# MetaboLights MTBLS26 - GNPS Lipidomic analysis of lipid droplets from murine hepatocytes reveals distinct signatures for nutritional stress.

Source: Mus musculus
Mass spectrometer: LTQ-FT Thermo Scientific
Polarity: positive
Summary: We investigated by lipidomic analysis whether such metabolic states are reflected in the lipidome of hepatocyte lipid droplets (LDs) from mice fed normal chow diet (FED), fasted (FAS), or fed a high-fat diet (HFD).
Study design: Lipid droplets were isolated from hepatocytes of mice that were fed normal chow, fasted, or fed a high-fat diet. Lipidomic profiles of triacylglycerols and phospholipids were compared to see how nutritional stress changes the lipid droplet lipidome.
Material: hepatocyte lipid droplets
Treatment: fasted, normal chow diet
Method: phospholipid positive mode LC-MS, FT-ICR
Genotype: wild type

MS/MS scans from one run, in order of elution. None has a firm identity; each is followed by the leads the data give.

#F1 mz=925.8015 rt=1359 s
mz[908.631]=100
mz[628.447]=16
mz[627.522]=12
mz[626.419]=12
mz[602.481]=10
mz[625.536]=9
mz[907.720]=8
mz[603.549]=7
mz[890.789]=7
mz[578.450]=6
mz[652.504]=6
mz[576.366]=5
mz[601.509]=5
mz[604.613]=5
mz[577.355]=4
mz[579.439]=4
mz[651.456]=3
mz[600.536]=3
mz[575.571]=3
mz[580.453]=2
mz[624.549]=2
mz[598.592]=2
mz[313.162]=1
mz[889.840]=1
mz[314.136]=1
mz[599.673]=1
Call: Ion formula probably C59H106NO6+. What was isolated is the M+1 isotope of that ion.

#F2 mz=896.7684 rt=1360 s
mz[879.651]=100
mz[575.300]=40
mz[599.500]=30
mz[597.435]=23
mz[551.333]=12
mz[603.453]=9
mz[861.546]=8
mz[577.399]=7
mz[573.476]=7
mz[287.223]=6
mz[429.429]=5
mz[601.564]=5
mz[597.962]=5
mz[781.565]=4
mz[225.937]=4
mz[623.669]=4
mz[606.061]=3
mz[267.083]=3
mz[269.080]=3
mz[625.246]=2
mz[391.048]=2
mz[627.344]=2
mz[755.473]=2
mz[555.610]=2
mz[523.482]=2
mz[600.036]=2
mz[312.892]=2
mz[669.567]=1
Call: Ion formula probably C57H102NO6+. Some main peaks are unassigned, so the spectrum may be mixed.

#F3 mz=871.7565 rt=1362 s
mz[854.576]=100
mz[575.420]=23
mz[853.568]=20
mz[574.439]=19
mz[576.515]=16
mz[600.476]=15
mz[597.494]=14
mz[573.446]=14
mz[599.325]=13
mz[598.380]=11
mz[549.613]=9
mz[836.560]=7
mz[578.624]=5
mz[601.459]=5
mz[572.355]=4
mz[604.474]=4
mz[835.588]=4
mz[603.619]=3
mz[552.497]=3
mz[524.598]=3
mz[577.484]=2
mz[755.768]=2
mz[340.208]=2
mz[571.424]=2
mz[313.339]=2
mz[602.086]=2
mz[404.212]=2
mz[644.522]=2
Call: Ion formula probably C55H100NO6+. What was isolated is the M+1 isotope of that ion.

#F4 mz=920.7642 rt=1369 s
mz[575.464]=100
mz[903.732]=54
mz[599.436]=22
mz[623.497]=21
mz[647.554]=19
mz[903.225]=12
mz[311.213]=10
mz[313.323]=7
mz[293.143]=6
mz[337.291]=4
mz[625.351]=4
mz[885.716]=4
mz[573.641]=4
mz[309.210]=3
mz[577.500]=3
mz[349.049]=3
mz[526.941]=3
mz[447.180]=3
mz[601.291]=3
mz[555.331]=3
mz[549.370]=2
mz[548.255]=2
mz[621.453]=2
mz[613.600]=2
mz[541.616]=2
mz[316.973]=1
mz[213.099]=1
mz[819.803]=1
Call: Ion formula probably C59H102NO6+.
Annotated peaks: 337.291 C25H37+; 575.464 C36H63O5+; 599.436 C37H59O6+

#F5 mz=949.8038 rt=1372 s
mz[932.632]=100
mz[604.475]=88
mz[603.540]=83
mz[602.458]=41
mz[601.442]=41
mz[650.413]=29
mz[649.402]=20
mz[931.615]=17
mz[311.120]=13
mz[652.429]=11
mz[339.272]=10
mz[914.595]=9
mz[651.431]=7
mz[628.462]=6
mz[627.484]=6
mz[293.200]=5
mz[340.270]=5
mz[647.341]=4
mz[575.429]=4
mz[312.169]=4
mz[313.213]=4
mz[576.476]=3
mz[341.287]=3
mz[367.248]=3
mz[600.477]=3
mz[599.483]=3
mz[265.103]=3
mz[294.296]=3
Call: Ion formula probably C61H106NO6+. What was isolated is the M+1 isotope of that ion.

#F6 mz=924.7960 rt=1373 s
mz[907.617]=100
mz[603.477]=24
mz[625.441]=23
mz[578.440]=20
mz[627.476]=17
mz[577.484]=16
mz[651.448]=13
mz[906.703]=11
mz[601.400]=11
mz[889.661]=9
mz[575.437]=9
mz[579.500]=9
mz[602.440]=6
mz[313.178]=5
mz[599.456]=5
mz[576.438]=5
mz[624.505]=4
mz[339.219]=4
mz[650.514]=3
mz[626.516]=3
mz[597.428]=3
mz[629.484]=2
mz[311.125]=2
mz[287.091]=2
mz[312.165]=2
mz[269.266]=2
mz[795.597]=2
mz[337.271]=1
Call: Ion formula probably C59H104NO6+. What was isolated is the M+2 isotope of that ion.

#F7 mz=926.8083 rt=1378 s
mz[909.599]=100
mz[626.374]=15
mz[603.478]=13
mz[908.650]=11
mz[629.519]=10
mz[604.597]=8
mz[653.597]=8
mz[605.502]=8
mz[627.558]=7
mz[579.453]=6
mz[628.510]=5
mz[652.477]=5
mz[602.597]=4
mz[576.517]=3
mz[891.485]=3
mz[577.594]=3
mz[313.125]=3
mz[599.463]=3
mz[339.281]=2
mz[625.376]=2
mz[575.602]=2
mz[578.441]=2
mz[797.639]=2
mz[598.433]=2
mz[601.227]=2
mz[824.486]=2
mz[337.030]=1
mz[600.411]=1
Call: Ion formula probably C59H106NO6+. What was isolated is the M+2 isotope of that ion.

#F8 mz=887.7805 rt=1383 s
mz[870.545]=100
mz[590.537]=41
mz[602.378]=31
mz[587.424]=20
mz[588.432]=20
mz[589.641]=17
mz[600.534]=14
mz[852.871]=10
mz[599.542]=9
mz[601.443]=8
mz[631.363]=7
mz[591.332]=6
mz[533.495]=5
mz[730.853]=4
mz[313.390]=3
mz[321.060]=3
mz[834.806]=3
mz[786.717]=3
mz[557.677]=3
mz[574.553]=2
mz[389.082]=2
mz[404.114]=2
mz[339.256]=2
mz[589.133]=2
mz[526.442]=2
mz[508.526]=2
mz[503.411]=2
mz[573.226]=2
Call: Ion formula probably C56H104NO6+. What was isolated is the M+1 isotope of that ion.

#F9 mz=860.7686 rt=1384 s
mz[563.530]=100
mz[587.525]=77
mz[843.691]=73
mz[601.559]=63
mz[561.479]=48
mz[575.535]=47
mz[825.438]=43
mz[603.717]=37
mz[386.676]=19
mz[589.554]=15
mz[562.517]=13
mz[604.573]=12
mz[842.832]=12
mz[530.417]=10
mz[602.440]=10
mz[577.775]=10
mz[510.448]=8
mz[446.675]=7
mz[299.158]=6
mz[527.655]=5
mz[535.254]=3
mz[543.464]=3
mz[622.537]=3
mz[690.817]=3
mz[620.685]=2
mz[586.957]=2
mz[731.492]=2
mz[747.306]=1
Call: Ion formula probably C54H102NO6+. Likely class: Glycerolipids.
Annotated peaks: 510.448 C31H60NO4+; 562.517 C36H68NO3+; 575.535 C38H71O3+; 587.525 C35H71O6+; 589.554 C39H73O3+; 601.559 C40H73O3+

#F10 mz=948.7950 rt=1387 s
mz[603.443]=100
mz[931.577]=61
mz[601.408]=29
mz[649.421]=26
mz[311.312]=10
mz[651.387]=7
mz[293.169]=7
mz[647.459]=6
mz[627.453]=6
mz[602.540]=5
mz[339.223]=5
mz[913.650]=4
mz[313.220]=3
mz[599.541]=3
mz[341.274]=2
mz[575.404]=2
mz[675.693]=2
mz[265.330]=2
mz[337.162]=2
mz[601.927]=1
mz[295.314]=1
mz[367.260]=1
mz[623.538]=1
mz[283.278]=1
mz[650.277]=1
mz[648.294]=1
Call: Ion formula probably C61H106NO6+. This scan alone may not settle the call. Some main peaks are unassigned, so the spectrum may be mixed.

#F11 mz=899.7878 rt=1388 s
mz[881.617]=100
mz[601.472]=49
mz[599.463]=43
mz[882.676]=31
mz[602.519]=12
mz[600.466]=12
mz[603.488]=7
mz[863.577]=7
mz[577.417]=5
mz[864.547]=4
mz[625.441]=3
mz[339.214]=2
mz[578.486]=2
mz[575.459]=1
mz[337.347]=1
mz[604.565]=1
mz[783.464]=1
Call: Ion formula probably C57H104NO6+. What was isolated is the M+1 isotope of that ion.

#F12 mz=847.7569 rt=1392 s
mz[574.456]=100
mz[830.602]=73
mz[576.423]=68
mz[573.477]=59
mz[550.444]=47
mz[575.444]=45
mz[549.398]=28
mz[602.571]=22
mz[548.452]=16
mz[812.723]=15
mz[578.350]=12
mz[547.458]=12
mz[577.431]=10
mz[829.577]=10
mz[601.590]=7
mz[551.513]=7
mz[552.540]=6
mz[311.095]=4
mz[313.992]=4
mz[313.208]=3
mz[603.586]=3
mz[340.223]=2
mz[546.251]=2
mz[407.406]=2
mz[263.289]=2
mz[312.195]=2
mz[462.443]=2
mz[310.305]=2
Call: Ion formula probably C53H100NO6+. What was isolated is the M+1 isotope of that ion.

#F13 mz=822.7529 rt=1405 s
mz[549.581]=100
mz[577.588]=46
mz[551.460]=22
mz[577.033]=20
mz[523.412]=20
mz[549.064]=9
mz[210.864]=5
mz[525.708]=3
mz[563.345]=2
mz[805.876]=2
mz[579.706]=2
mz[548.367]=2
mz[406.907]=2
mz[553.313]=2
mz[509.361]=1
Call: Ion formula probably C51H100NO6+. This scan alone may not settle the call.
Annotated peaks: 577.588 C39H77O2+

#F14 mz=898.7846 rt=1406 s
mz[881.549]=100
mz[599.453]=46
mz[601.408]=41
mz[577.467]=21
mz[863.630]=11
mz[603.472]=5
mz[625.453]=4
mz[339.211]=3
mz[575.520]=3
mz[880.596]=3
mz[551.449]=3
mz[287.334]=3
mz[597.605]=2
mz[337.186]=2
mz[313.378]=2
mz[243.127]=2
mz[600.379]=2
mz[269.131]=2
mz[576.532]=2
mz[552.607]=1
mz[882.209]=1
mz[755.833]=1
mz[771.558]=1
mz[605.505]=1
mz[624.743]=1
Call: Ion formula probably C57H104NO6+. This scan alone may not settle the call. Some main peaks are unassigned, so the spectrum may be mixed.

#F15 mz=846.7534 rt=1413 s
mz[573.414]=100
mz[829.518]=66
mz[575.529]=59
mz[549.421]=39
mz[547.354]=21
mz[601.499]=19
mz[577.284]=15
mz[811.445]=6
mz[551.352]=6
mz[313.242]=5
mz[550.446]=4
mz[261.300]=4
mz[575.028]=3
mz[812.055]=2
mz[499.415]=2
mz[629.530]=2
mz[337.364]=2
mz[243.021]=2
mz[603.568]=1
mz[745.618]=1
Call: Ion formula probably C53H100NO6+. This scan alone may not settle the call. Some main peaks are unassigned, so the spectrum may be mixed.

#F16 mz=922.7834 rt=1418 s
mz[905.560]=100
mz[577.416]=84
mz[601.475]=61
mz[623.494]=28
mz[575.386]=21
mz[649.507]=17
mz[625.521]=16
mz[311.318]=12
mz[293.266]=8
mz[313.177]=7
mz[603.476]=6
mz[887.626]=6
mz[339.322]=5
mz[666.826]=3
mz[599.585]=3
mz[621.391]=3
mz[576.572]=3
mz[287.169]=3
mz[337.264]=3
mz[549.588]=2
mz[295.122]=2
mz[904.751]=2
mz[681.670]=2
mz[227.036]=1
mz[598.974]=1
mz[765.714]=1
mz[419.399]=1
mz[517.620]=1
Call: Ion formula probably C59H104NO6+. Some main peaks are unassigned, so the spectrum may be mixed.

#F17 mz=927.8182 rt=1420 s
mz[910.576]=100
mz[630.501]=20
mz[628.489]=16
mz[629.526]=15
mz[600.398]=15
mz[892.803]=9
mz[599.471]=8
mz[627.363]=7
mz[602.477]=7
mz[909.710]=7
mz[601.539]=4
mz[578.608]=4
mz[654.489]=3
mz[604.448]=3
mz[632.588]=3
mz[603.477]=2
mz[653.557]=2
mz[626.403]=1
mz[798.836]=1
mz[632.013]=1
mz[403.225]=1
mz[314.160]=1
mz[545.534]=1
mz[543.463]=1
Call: Ion formula probably C59H108NO6+. What was isolated is the M+1 isotope of that ion.

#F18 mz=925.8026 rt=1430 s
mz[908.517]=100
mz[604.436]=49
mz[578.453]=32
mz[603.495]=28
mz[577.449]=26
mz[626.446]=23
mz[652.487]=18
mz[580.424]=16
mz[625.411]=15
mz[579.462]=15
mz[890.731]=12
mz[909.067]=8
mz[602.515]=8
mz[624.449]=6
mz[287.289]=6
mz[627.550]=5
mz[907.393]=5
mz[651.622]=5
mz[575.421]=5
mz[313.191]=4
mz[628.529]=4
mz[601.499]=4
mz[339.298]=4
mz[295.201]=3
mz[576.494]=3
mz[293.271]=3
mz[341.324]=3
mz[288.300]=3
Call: Ion formula probably C59H106NO6+. What was isolated is the M+1 isotope of that ion.

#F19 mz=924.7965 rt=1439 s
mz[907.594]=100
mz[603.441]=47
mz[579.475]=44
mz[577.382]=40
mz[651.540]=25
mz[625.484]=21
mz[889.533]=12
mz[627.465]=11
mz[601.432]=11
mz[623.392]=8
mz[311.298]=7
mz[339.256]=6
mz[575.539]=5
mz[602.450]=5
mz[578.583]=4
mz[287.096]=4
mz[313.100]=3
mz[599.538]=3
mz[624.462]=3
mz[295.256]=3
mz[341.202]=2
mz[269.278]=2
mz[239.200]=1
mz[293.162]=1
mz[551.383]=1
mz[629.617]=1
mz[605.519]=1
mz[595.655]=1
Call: Ion formula probably C59H106NO6+. Some main peaks are unassigned, so the spectrum may be mixed.
